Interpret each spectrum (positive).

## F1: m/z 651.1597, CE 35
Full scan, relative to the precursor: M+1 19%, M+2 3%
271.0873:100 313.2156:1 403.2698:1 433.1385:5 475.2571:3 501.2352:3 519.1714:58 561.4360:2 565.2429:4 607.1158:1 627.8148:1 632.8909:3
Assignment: Ranked ion formulas (unconfirmed): C26H37O15P2+ (69% of fragment height). The first would be C26H36O15P2 as [M+H]+. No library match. tR 79.4 min.

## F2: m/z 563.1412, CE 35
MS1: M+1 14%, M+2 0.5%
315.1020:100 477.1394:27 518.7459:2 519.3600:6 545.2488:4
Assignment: Ranked ion formulas (unconfirmed): C26H27O14+ (72% of fragment height). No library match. tR 54.7 min.

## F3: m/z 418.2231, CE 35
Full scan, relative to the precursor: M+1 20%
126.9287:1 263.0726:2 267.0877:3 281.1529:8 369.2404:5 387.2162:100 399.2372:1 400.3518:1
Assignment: Ranked ion formulas (unconfirmed): C23H32NO6+ (60% of fragment height). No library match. tR 72.4 min.

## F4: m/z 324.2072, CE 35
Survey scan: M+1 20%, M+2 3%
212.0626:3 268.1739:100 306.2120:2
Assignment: Ion formula probably C20H26N3O+. A better scan would help confirm this. Much of the strong signal is not assigned to this ion. tR 76.5 min.

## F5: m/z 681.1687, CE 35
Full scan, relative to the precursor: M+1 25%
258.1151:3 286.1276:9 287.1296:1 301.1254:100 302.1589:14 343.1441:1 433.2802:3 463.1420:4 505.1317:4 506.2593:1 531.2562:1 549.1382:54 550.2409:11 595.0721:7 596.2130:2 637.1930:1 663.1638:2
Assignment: Ion formula probably C30H33O18+. A better scan would help confirm this. tR 50.7 min.

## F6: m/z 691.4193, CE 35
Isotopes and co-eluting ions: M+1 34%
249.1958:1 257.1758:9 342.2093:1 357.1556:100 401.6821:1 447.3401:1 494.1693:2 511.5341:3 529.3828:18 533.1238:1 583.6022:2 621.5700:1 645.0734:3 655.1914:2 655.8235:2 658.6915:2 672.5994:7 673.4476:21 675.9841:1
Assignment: Ranked ion formulas (unconfirmed): C42H59O8+ (41% of fragment height). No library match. tR 90.2 min.

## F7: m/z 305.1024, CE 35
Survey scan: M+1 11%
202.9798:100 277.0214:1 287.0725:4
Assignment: Ion formula probably C16H17O6+. A better scan would help confirm this. Much of the strong signal is not assigned to this ion. tR 69.9 min.

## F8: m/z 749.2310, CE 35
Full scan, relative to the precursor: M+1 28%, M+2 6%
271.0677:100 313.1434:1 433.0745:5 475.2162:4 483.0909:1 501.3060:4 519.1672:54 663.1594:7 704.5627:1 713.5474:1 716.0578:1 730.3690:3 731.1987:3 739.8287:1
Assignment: Ranked ion formulas (unconfirmed): C37H41N4O9S2+ (84% of fragment height). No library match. tR 60.4 min.

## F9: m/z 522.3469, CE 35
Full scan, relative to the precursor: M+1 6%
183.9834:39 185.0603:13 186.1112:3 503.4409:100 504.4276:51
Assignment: Ion formula probably C26H51NO7P+. What was isolated is the M+2 isotope of that ion. tR 82.5 min.

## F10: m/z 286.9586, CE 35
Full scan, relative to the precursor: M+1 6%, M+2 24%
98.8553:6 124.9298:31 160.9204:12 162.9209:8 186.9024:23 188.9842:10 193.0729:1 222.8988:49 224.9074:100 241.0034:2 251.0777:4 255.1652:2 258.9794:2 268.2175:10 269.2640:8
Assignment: Reads as inorganic or metal-containing ion. tR 65.5 min.

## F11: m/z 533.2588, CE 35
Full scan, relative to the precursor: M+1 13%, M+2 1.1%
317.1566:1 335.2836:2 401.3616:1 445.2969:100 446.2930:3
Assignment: Formula: undetermined. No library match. tR 54.8 min.

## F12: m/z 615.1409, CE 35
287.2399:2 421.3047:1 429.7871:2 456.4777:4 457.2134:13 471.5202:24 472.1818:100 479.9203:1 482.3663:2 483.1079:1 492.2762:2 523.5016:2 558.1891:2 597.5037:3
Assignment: Reads as multiply charged ion. Another ion of the same compound would help confirm this. The spectrum may be mixed. tR 74.8 min.

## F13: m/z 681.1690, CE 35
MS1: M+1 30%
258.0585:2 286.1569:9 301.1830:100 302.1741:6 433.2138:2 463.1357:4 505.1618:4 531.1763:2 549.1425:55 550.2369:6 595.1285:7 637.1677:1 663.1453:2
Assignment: Ion formula probably C30H33O18+. A better scan would help confirm this. Much of the strong signal is not assigned to this ion. tR 49.7 min.

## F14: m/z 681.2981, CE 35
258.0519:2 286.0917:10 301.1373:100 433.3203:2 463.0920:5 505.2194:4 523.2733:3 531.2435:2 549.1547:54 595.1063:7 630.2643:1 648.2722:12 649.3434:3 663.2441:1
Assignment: Ranked ion formulas (unconfirmed): C41H43F2N2O3S+ (87% of fragment height). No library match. The spectrum may be mixed. tR 48.7 min.

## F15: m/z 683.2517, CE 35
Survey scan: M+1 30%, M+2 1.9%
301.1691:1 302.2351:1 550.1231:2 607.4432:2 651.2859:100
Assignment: Ranked ion formulas (unconfirmed): C40H38F3N2O3S+ (91% of fragment height). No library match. tR 59.9 min.

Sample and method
Listed for the study as a whole: Petroselinum crispum, blank sample
Acquired on: LTQ-FT (Thermo Fisher Scientific)
Run details: treatment: cultivation shelf grown; cultivar: Paramount; tissue: shoot
Project: LC-MS analysis of parsley
Repository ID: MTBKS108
